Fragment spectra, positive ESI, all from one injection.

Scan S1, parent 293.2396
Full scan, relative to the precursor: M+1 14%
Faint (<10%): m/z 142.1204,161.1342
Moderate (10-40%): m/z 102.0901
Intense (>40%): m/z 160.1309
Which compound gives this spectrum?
Tentatively Edetol, CC(O)CN(CCN(CC(C)O)CC(C)O)CC(C)O or a related isomer (C14H32N2O4, [M+H]+). Class: Organonitrogen compounds. A better scan would help confirm this. Eluted at 131 s. Collision energy 21.
Possible structures for C14H32N2O4 [M+H]+ (probability): 31% Edetol, CC(O)CN(CCN(CC(C)O)CC(C)O)CC(C)O; 5% OCCCN(CCCO)CCN(CCCO)CCCO; 64% something else

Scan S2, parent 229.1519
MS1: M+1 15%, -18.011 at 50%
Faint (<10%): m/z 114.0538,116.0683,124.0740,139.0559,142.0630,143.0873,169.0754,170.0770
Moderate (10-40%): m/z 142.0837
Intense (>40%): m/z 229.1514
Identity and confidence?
Ion formula C11H21N2O3+; adduct and structure open. A better scan would help confirm this. Eluted at 244 s. Collision energy 16.

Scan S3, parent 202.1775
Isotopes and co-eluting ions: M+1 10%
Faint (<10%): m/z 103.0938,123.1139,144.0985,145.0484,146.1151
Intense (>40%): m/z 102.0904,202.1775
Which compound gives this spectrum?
Tentatively 4-Hydroxy-1-(2-hydroxyethyl)-2,2,6,6-tetramethylpiperidine, CC1(C)CC(O)CC(C)(C)N1CCO (C11H23NO2, [M+H]+). Class: Piperidines. A better scan would help confirm this. Eluted at 161 s. Collision energy 14.
Possible structures for C11H23NO2 [M+H]+ (probability): 55% 4-Hydroxy-1-(2-hydroxyethyl)-2,2,6,6-tetramethylpiperidine, CC1(C)CC(O)CC(C)(C)N1CCO; 3% 1-(2-hydroxyethyl)-2,2,5,6-tetramethylpiperidin-4-ol, CC1C(O)CC(C)(C)N(CCO)C1C; 3% 1-hydroxy-2,2,6-trimethyl-6-propylpiperidin-4-ol, CCCC1(C)CC(O)CC(C)(C)N1O; 39% something else

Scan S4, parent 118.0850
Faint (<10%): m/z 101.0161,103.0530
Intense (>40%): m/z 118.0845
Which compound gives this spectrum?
Ion formula C5H12NO2+; adduct and structure open. A better scan would help confirm this. The spectrum may be mixed. Eluted at 221 s. Collision energy 7.

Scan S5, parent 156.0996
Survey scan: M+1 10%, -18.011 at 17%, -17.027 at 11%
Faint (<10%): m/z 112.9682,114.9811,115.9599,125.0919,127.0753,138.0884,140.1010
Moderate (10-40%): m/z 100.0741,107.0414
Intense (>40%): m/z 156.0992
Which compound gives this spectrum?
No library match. No confident formula. Precursor loses H2O to 138.0884. Eluted at 206 s. Collision energy 10.

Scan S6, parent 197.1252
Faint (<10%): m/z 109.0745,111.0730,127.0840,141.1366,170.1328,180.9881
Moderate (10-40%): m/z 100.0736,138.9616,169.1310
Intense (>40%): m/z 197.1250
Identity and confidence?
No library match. No confident formula. Precursor loses CO to 169.1310. Small ions: 141.1366 C8H17N2+, 109.0745 C6H9N2+. Eluted at 155 s. Collision energy 13.

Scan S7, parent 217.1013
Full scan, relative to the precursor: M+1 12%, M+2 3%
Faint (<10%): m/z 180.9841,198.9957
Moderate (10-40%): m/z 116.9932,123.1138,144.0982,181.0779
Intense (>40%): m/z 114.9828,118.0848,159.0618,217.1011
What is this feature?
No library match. No confident formula. Eluted at 217 s. Collision energy 14.9.

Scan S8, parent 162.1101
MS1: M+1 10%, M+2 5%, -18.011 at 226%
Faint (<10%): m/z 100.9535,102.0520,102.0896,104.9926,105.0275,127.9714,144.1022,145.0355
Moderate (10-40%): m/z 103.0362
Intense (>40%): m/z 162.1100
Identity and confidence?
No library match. No confident formula. Precursor loses C3H9N to 103.0362, C2H4O2 to 102.0896. Eluted at 154 s. Collision energy 10.5.

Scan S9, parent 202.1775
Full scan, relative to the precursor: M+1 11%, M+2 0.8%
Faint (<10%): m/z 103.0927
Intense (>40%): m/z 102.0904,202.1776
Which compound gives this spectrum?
Tentatively 4-Hydroxy-1-(2-hydroxyethyl)-2,2,6,6-tetramethylpiperidine, CC1(C)CC(O)CC(C)(C)N1CCO or a related isomer (C11H23NO2, [M+H]+). Class: Piperidines. Eluted at 190 s. Collision energy 14.
Possible structures for C11H23NO2 [M+H]+ (probability): 47% 4-Hydroxy-1-(2-hydroxyethyl)-2,2,6,6-tetramethylpiperidine, CC1(C)CC(O)CC(C)(C)N1CCO; 4% 1-(2-hydroxyethyl)-2,2,5,6-tetramethylpiperidin-4-ol, CC1C(O)CC(C)(C)N(CCO)C1C; 4% 1-hydroxy-2,2,6-trimethyl-6-propylpiperidin-4-ol, CCCC1(C)CC(O)CC(C)(C)N1O; 45% something else

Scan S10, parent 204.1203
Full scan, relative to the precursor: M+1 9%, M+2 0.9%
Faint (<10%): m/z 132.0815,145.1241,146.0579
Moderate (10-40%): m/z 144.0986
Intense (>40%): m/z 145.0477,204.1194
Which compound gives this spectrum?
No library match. No confident formula. Precursor loses C3H9N to 145.0477, C2H4O2 to 144.0986. Eluted at 150 s. Collision energy 14.

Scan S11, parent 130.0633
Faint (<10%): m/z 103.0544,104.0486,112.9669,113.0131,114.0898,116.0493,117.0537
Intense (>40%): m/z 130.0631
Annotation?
Ion formula C9H8N+; adduct and structure open. A better scan would help confirm this. The spectrum may be mixed. Eluted at 148 s. Collision energy 8.

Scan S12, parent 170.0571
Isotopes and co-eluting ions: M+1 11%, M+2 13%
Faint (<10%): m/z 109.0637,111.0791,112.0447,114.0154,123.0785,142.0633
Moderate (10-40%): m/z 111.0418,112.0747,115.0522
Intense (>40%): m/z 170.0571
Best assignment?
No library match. No confident formula. Precursor loses CO to 142.0633. Small ions: 142.0633 C10H8N+. Eluted at 206 s. Collision energy 11.

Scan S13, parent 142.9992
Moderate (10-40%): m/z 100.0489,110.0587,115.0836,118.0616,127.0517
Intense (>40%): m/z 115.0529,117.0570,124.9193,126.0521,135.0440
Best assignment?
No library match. No confident formula. Eluted at 140 s. Collision energy 9.

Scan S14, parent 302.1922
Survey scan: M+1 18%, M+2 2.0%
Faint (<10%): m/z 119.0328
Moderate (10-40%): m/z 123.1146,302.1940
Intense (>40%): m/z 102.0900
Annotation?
C15H28NO5+; most likely C15H27NO5 as [M+H]+. No structure assigned. A better scan would help confirm this. Eluted at 191 s. Collision energy 22.
Possible structures for C15H27NO5 [M+H]+ (probability): 39% CC1(C)CC(OC(=O)CCC(=O)O)CC(C)(C)N1CCO; 8% CCON1C(C)(C)CC(OC(=O)CCC(=O)O)CC1(C)C; 4% CC(O)N1C(C)(C)CC(OC(=O)CCC(=O)O)CC1(C)C; 49% something else

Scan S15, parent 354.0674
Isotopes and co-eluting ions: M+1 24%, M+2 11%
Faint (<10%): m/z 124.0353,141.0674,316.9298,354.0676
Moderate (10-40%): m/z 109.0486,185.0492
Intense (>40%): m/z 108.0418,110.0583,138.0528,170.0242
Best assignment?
Ion formula C15H14F2N3O3S+; adduct and structure open. Eluted at 229 s. Collision energy 26.

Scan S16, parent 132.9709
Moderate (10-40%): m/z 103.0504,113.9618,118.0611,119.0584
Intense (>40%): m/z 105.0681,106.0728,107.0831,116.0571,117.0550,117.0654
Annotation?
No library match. No confident formula. Eluted at 234 s. Collision energy 8.

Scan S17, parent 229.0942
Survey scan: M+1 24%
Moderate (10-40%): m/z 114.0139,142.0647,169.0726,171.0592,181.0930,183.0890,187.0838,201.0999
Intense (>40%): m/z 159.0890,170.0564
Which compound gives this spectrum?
Ion formula C13H13N2O2+; adduct and structure open. A better scan would help confirm this. Much of the strong signal is not assigned to this ion. Eluted at 132 s. Collision energy 16.

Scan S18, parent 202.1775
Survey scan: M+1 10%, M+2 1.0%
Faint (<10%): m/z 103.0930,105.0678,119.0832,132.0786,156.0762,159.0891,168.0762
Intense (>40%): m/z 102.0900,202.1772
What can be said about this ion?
Tentatively 4-Hydroxy-1-(2-hydroxyethyl)-2,2,6,6-tetramethylpiperidine, CC1(C)CC(O)CC(C)(C)N1CCO (C11H23NO2, [M+H]+). Class: Piperidines. A better scan would help confirm this. Eluted at 236 s. Collision energy 14.
Possible structures for C11H23NO2 [M+H]+ (probability): 66% 4-Hydroxy-1-(2-hydroxyethyl)-2,2,6,6-tetramethylpiperidine, CC1(C)CC(O)CC(C)(C)N1CCO; 3% 1-(2-hydroxyethyl)-2,2,5,6-tetramethylpiperidin-4-ol, CC1C(O)CC(C)(C)N(CCO)C1C; 31% something else

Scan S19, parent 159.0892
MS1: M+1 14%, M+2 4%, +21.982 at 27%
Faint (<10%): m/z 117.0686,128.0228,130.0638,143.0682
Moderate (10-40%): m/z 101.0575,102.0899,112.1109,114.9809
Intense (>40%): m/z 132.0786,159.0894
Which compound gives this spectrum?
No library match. No confident formula. Precursor loses HCN to 132.0786. Small ions: 130.0638 C9H8N+, 117.0686 C9H9+. Eluted at 165 s. Collision energy 10.

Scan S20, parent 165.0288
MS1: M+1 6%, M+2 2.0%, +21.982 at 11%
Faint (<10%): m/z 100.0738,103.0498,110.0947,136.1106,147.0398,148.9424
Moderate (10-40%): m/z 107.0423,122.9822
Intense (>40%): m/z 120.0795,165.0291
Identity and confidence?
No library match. No confident formula. Precursor loses C3H6 to 122.9822. Eluted at 166 s. Collision energy 11.

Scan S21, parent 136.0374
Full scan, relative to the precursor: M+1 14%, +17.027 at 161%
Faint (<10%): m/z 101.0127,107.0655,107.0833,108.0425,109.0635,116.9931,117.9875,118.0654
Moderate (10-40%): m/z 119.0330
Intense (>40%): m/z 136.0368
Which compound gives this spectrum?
Ion formula C7H6NO2+; adduct and structure open. A better scan would help confirm this. Eluted at 133 s. Collision energy 8.

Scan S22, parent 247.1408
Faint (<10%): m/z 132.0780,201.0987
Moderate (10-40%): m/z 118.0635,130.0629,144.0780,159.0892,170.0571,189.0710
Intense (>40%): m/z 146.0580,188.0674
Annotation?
Ion formula C14H19N2O2+; adduct and structure open. A better scan would help confirm this. Much of the strong signal is not assigned to this ion. The spectrum may be mixed. Eluted at 169 s. Collision energy 17.

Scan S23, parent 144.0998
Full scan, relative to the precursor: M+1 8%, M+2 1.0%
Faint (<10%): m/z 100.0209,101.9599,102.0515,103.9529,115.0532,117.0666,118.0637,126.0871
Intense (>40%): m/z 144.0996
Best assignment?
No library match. No confident formula. Eluted at 224 s. Collision energy 9.

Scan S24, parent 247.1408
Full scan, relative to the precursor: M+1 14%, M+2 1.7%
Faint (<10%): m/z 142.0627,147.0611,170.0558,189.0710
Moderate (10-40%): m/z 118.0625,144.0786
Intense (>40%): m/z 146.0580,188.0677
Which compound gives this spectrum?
Ion formula C14H19N2O2+; adduct and structure open. A better scan would help confirm this. Much of the strong signal is not assigned to this ion. Eluted at 212 s. Collision energy 17.

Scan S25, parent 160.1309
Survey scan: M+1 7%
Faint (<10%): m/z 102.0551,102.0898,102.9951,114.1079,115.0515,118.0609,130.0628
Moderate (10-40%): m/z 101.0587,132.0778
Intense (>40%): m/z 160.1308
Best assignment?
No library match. No confident formula. Precursor loses C3H9N to 101.0587. Eluted at 170 s. Collision energy 10.

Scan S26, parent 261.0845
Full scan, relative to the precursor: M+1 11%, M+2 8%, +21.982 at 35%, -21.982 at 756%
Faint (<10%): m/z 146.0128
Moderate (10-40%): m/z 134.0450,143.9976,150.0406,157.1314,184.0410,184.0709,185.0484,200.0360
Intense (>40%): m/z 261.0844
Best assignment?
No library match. No confident formula. Eluted at 166 s. Collision energy 18.

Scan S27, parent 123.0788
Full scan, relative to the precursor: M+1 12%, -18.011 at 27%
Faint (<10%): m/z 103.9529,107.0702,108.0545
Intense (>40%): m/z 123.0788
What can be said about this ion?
Ion formula C8H11O+; adduct and structure open. A better scan would help confirm this. Eluted at 240 s. Collision energy 7.

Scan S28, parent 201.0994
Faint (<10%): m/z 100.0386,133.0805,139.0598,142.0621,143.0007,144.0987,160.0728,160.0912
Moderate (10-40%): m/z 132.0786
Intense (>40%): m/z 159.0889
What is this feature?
Ion formula C12H13N2O+; adduct and structure open. A better scan would help confirm this. Much of the strong signal is not assigned to this ion. Eluted at 139 s. Collision energy 14.

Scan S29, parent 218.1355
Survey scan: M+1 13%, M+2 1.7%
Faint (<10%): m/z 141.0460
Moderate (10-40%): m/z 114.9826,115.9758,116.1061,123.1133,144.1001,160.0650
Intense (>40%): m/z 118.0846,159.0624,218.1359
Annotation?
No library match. No confident formula. Precursor loses C3H9N to 159.0624. Small ions: 118.0846 C5H12NO2+. Eluted at 219 s. Collision energy 15.

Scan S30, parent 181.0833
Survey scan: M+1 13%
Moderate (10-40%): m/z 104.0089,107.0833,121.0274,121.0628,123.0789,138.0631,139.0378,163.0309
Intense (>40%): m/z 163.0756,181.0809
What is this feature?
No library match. No confident formula. Precursor loses C2H4O2 to 121.0628, C2H2O3 to 107.0833. Eluted at 233 s. Collision energy 12.

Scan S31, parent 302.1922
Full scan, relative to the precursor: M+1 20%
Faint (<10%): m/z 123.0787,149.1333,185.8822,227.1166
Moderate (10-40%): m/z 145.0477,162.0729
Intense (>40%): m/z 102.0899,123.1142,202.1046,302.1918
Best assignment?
C15H28NO5+; most likely C15H27NO5 as [M+H]+. No structure assigned. A better scan would help confirm this. Eluted at 240 s. Collision energy 22.
Possible structures for C15H27NO5 [M+H]+ (probability): 39% CC1(C)CC(OC(=O)CCC(=O)O)CC(C)(C)N1CCO; 8% CCON1C(C)(C)CC(OC(=O)CCC(=O)O)CC1(C)C; 4% CC(O)N1C(C)(C)CC(OC(=O)CCC(=O)O)CC1(C)C; 49% something else

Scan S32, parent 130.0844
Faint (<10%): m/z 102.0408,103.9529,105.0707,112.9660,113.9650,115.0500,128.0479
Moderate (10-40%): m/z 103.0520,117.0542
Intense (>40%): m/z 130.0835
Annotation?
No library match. No confident formula. The spectrum may be mixed. Eluted at 139 s. Collision energy 8.

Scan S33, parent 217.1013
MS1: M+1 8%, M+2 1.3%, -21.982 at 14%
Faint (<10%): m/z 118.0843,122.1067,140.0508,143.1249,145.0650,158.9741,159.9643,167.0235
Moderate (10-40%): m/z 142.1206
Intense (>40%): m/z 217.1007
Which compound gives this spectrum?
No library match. No confident formula. Eluted at 150 s. Collision energy 14.9.

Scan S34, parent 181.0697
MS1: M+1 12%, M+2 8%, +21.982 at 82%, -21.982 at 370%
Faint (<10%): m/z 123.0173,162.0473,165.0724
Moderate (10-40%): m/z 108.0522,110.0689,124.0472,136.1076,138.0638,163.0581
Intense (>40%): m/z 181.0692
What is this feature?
Best ion formula, uncertain: C7H9N4O2+. The call may need more than this one scan. Eluted at 140 s. Collision energy 12.

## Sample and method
Source: Homo sapiens
Acquired on: Agilent 6550 QTOF
Sample metadata: material: follicular fluid; method: RPLC positive mode; sample source: Follicular fluid; fertility status: Control
Data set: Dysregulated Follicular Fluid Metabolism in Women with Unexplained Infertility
